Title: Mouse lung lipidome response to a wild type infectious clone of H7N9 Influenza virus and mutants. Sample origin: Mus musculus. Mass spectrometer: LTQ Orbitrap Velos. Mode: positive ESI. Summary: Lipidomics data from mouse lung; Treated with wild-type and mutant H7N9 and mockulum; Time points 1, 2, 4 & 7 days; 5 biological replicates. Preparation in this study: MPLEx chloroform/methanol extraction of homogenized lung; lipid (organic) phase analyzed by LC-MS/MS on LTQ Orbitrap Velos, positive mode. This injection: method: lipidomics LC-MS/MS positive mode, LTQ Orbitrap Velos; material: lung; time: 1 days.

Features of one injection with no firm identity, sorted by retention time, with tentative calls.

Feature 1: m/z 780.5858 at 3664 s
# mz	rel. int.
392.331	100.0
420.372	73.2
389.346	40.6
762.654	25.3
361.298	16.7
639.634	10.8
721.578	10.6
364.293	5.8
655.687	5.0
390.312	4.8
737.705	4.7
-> Ion formula probably C45H83NO7P+. Estimated probability 0.75.
Assigned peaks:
- m/z 390.312 C21H45NO3P+
- m/z 392.331 C28H42N+
- m/z 721.578 C43H80NO5P+•

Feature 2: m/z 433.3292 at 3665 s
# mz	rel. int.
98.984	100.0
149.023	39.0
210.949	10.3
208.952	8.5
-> Ion formula probably C27H45O4+. Much of the strong signal is not assigned to this ion.

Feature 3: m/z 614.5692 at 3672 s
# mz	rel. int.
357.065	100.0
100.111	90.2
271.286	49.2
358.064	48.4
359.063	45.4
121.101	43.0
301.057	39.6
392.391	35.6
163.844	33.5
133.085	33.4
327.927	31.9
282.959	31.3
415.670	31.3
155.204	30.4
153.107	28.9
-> Ion formula probably C37H76NO5+. This scan alone may not settle the call.
